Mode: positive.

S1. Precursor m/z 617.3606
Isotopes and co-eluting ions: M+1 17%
[70.0648, 0.61] "C4H8N+" / [74.0601, 0.14] "C3H8NO+" / [86.0600, 0.45] "C4H8NO+" / [86.0963, 1.00] "C5H12N+" / [115.0871, 0.16] "C5H11N2O+" / [143.0813, 0.16] "C6H11N2O2+" / [155.0392, 0.11] / [171.0759, 0.37] "C7H11N2O3+" / [217.9920, 0.11] / [255.2550, 0.11] / [309.0476, 0.12] / [386.2011, 0.14] / [614.6363, 0.12] / [617.3621, 0.39] "precursor"
Assignment: C26H49N8O9+; most likely C26H48N8O9 as [M+H]+. No structure assigned. (p = 0.84). tR 9.9 min. Energy setting: 50.

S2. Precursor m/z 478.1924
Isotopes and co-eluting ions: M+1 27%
[70.0651, 1.00] "C4H8N+" / [121.8521, 0.25] / [147.0559, 0.36] "C8H7N2O+" / [199.0274, 0.32] / [214.0887, 0.31] / [404.3972, 0.29]
Assignment: C21H28N5O8+; most likely C21H27N5O8 as [M+H]+. No structure assigned. This scan alone may not settle the call. (p = 0.73). tR 9.9 min. Energy setting: 50.
Possible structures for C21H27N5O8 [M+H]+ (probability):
20% CC(NC(=O)C1CCCN1C(=O)C(C)NC(=O)CCC(=O)O)C(=O)Nc1ccc([N+](=O)[O-])cc1
80% none of these

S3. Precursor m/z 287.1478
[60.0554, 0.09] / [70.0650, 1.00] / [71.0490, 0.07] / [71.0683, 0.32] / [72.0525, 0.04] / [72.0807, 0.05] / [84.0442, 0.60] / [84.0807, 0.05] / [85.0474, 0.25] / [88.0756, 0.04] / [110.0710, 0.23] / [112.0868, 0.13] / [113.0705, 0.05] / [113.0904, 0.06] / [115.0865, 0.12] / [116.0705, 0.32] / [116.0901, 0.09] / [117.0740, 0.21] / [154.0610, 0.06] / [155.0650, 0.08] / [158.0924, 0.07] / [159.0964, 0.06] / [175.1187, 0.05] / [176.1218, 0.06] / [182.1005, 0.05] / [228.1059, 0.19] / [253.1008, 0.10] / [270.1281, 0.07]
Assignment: By mass alone: 158.0924 C6H12N3O2+, 154.0610 C6H8N3O2+, 116.0705 C5H10NO2+, 115.0865 C5H11N2O+, 113.0705 C5H9N2O+, 112.0868 C5H10N3+, 110.0710 C5H8N3+, 84.0442 C4H6NO+, 71.0490 C4H7O+, 70.0650 C4H8N+. Commonly read as 110.0710 (histidine immonium), 84.0442 (glutamate or glutamine fragment), 70.0650 (proline immonium), though other structures fit. The spectrum may be mixed. tR 9.9 min. Energy setting: 50.

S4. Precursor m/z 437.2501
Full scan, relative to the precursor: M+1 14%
[60.0555, 0.13] / [70.0651, 0.70] "C4H8N+" / [72.0807, 0.61] "C4H10N+" / [82.8823, 0.08] / [91.0546, 0.18] "C7H7+" / [112.0868, 0.08] "C5H10N3+" / [116.0706, 0.20] "C5H10NO2+" / [119.0487, 0.09] "C8H7O+" / [136.0756, 1.00] "C8H10NO+" / [175.1185, 0.32] "C6H15N4O2+" / [235.1437, 0.19] "C13H19N2O2+" / [274.1493, 0.08] / [315.0963, 0.09] / [437.2497, 0.21] "precursor"
Assignment: [M+H]+ of C20H32N6O5; a weak lead is Tyr-Val-Arg, CC(C)C(NC(=O)C(N)Cc1ccc(O)cc1)C(=O)NC(CCCN=C(N)N)C(=O)O or something close to it. (p = 0.51). tR 9.9 min. Energy setting: 50.
Possible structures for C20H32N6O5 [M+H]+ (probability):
24% Tyr-Val-Arg, CC(C)C(NC(=O)C(N)Cc1ccc(O)cc1)C(=O)NC(CCCN=C(N)N)C(=O)O
76% none of these

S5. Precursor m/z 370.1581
[56.0496, 0.03] / [70.0651, 0.03] / [74.0599, 0.07] "C3H8NO+" / [83.0602, 0.06] "C4H7N2+" / [86.0965, 0.03] / [93.0447, 0.04] "C5H5N2+" / [95.0600, 0.07] "C5H7N2+" / [108.0556, 0.04] / [110.0711, 1.00] "C5H8N3+" / [122.0712, 0.17] "C6H8N3+" / [138.0663, 0.03] / [150.0662, 0.04] "C7H8N3O+" / [156.0767, 0.04] "C6H10N3O2+" / [166.0609, 0.06] "C7H8N3O2+" / [166.0972, 0.04] "C8H12N3O+" / [167.0926, 0.15] / [178.0608, 0.03] / [178.1338, 0.04] / [193.1081, 0.04] / [195.0871, 0.13] / [211.1193, 0.04] / [221.1028, 0.03] / [222.0874, 0.04] / [223.1553, 0.05] / [239.1141, 0.16] "C12H17NO4+•" / [269.1617, 0.09] / [370.1594, 0.04] "precursor"
Assignment: Tentative composition C14H25N3NaO7+. (p = 0.51) The spectrum may be mixed. tR 9.9 min. Energy setting: 50.
Possible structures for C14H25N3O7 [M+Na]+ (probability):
18% Val-Thr-Glu, CC(C)C(N)C(=O)NC(C(=O)NC(CCC(=O)O)C(=O)O)C(C)O
82% none of these

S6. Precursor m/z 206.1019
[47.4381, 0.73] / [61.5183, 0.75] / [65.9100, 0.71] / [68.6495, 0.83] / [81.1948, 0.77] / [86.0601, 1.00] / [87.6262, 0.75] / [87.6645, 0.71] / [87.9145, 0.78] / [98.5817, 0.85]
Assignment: Tentative composition C8H16NO5+. Much of the strong signal is not assigned to this ion. tR 9.8 min. Energy setting: 50.

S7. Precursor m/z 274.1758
[55.0542, 0.04] / [56.0495, 0.07] "C3H6N+" / [58.0652, 0.08] "C3H8N+" / [60.0555, 0.08] / [70.0650, 1.00] "C4H8N+" / [72.0807, 0.40] "C4H10N+" / [74.0598, 0.20] "C3H8NO+" / [84.0440, 0.05] "C4H6NO+" / [84.0806, 0.41] "C5H10N+" / [110.0964, 0.13] "C7H12N+" / [116.0708, 0.08] "C5H10NO2+" / [127.1226, 0.04] / [130.0857, 0.08] "C6H12NO2+" / [130.0973, 0.04] "C5H12N3O+" / [158.0925, 0.07] "C6H12N3O2+" / [162.0347, 0.03] / [171.1120, 0.05] "C8H15N2O2+" / [173.1284, 0.11] "C8H17N2O2+" / [175.1188, 0.24] / [177.0851, 0.03] / [230.1479, 0.03]
Assignment: Tentative composition C12H24N3O4+. (p = 0.81) The spectrum may be mixed. tR 9.9 min. Energy setting: 50.

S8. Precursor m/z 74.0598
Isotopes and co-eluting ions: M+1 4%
[56.0494, 0.95] "C3H6N+ loss of H2O" / [57.0334, 0.49] "C3H5O+ loss of NH3" / [74.0599, 1.00] "precursor"
Assignment: C3H8NO+; most likely C3H7NO as [M+H]+. No structure assigned. (p = 0.89). tR 9.9 min. Energy setting: 50.
Possible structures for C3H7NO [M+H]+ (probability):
39% Aminoacetone, CC(=O)CN
9% Propanamide, CCC(N)=O
3% 2-aminoprop-2-en-1-ol, C=C(N)CO
49% none of these

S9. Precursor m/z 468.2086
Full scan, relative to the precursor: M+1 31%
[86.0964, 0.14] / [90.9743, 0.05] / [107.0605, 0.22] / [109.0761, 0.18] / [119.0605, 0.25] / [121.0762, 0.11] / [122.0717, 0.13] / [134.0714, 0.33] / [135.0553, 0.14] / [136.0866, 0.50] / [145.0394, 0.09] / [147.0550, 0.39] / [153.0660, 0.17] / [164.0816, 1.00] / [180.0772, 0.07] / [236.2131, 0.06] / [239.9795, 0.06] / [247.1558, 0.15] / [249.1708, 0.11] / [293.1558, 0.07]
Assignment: Formula candidates: C20H30N5O8+, score 0.11. By mass alone: 153.0660 C7H9N2O2+, 136.0866 C7H10N3+, 134.0714 C7H8N3+, 121.0762 C7H9N2+, 119.0605 C7H7N2+, 109.0761 C6H9N2+, 107.0605 C6H7N2+, 86.0964 C5H12N+. tR 9.9 min. Energy setting: 50.

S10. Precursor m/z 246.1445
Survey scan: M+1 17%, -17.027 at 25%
[51.0137, 0.03] / [55.0541, 0.17] "C4H7+" / [72.0807, 1.00] "C4H10N+" / [84.0443, 0.44] "C4H6NO+" / [84.0805, 0.16] "C5H10N+" / [86.0965, 0.05] "C5H12N+" / [87.0997, 0.05] / [101.0710, 0.04] "C4H9N2O+" / [130.0498, 0.70] "C5H8NO3+" / [147.0762, 0.48] "C5H11N2O3+ loss of C5H9NO"
Assignment: [M+H]+ of C10H19N3O4; a weak lead is H-Val-Gln-OH, CC(C)C(N)C(=O)NC(CCC(N)=O)C(=O)O or something close to it. Class: Carboxylic acids and derivatives. (p = 0.62). tR 9.9 min. Energy setting: 50.
Possible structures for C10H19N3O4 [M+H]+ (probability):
62% H-Val-Gln-OH, CC(C)C(N)C(=O)NC(CCC(N)=O)C(=O)O
38% none of these

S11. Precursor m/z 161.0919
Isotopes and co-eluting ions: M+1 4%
[44.0493, 1.00] "C2H6N+" / [47.2730, 0.10] / [54.6946, 0.10] / [63.9617, 0.10] / [94.2515, 0.10] / [105.2375, 0.11]
Assignment: C6H13N2O3+; most likely C6H12N2O3 as [M+H]+. No structure assigned. Class: Carboxylic acids and derivatives. This scan alone may not settle the call. (p = 0.78). tR 9.9 min. Energy setting: 50.
Possible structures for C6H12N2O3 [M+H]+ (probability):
31% Daminozide, CN(C)NC(=O)CCC(=O)O
69% none of these

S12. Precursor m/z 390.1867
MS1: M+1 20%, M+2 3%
[56.0496, 0.12] "C3H6N+" / [84.0443, 1.00] "C4H6NO+" / [86.0964, 0.51] "C5H12N+" / [102.0550, 0.35] "C4H8NO2+" / [122.0610, 0.04] / [129.0663, 0.06] "C5H9N2O2+" / [132.1020, 0.16] "C6H14NO2+" / [167.0816, 0.10] "C8H11N2O2+" / [195.0777, 0.09] / [197.1298, 0.06] / [213.0872, 0.07] "C9H13N2O4+" / [231.0977, 0.07] "C9H15N2O5+" / [243.1352, 0.05]
Assignment: [M+H]+ of C16H27N3O8; a weak lead is Glu-Glu-Leu, CC(C)CC(NC(=O)C(CCC(=O)O)NC(=O)C(N)CCC(=O)O)C(=O)O or something close to it. (p = 0.52). tR 10.0 min. Energy setting: 50.
Possible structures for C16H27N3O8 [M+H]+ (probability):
30% Glu-Glu-Leu, CC(C)CC(NC(=O)C(CCC(=O)O)NC(=O)C(N)CCC(=O)O)C(=O)O
5% Glu-Glu-Ile, CCC(C)C(NC(=O)C(CCC(=O)O)NC(=O)C(N)CCC(=O)O)C(=O)O
65% none of these

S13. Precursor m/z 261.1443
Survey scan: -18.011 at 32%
[84.0806, 1.00] "C5H10N+" / [85.0839, 0.08] / [86.0965, 0.15] "C5H12N+" / [87.0439, 0.05] "C4H7O2+" / [115.0393, 0.06] "C5H7O3+" / [129.1022, 0.15] "C6H13N2O+" / [130.0863, 0.08] "C6H12NO2+" / [225.1228, 0.06] "C11H17N2O3+ loss of 2 H2O"
Assignment: [M+H]+ of C11H20N2O5; best candidate, uncertain: 6-amino-2-(4-carboxybutanoylamino)hexanoic acid, NCCCCC(NC(=O)CCCC(=O)O)C(=O)O. (p = 0.53). tR 9.9 min. Energy setting: 50.
Possible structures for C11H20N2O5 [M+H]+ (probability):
53% 6-amino-2-(4-carboxybutanoylamino)hexanoic acid, NCCCCC(NC(=O)CCCC(=O)O)C(=O)O
4% 2-amino-6-(4-carboxybutanoylamino)hexanoic acid, NC(CCCCNC(=O)CCCC(=O)O)C(=O)O
43% none of these

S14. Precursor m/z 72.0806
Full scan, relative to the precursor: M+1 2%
[55.0541, 1.00] "C4H7+ loss of NH3" / [57.0572, 0.15] / [72.0806, 0.86] "precursor"
Assignment: The ion is C4H10N+. Possibly formed in the source. (p = 1.00). tR 9.9 min. Energy setting: 50.

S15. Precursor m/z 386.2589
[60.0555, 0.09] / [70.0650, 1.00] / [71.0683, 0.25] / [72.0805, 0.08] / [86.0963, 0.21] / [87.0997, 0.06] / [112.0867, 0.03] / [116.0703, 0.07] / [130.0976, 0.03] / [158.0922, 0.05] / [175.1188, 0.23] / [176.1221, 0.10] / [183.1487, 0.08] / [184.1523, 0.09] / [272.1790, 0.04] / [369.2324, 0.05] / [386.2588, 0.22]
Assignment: C17H33N6O4+; most likely C17H32N6O4 as [M+H]+. No structure assigned. Class: Polypeptides. What was isolated is the M+1 isotope of that ion. (p = 0.91). tR 9.8 min. Energy setting: 50.

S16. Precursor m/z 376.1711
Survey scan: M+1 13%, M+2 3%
[56.0495, 0.12] "C3H6N+" / [70.0287, 0.13] "C3H4NO+" / [74.0236, 0.20] "C2H4NO2+" / [84.0442, 1.00] "C4H6NO+" / [85.0279, 0.09] "C4H5O2+" / [86.0964, 0.83] "C5H12N+" / [88.0392, 0.09] "C3H6NO2+" / [102.0549, 0.70] "C4H8NO2+" / [130.0500, 0.07] "C5H8NO3+" / [132.1022, 0.10] "C6H14NO2+" / [177.0335, 0.06] / [182.0443, 0.16] "C8H8NO4+" / [197.1290, 0.13] "C10H17N2O2+" / [201.1236, 0.16] "C9H17N2O3+" / [215.1395, 0.10] "C10H19N2O3+" / [217.0824, 0.27] "C8H13N2O5+"
Assignment: [M+H]+ of C15H25N3O8; a weak lead is Leu-Glu-Asp, CC(C)CC(N)C(=O)NC(CCC(=O)O)C(=O)NC(CC(=O)O)C(=O)O or something close to it. Class: Polypeptides. (p = 0.51). tR 9.9 min. Energy setting: 50.

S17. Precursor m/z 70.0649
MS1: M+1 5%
[41.0384, 0.01] "C3H5+ loss of CH3N" / [43.0542, 0.01] "C3H7+ loss of HCN" / [68.0494, 0.01] / [70.0650, 1.00] "precursor"
Assignment: The ion is C4H8N+. Possibly formed in the source. (p = 0.99). tR 9.9 min. Energy setting: 50.

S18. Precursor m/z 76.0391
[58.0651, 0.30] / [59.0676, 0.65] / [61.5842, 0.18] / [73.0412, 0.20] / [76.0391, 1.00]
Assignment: Tentative composition C2H6NO2+. tR 9.9 min. Energy setting: 50.

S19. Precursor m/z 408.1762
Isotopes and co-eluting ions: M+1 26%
[70.0650, 1.00] "C4H8N+" / [84.0443, 0.04] / [136.0756, 0.04] "C8H10NO+" / [199.1078, 0.11] "C9H15N2O3+" / [293.1154, 0.03]
Assignment: [M+H]+ of C19H25N3O7; probably Pro-Glu-Tyr, O=C(O)CCC(NC(=O)C1CCCN1)C(=O)NC(Cc1ccc(O)cc1)C(=O)O or a near isomer. (p = 0.74). tR 9.9 min. Energy setting: 50.
Possible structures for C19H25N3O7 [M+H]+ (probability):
74% Pro-Glu-Tyr, O=C(O)CCC(NC(=O)C1CCCN1)C(=O)NC(Cc1ccc(O)cc1)C(=O)O
26% none of these

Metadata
Species: Escherichia coli
Acquired on: Thermo Orbitrap Exploris 240
Run details: dose: 4x MIC; material: culture supernatant; strain: clinical isolate; time: 0 h
Study: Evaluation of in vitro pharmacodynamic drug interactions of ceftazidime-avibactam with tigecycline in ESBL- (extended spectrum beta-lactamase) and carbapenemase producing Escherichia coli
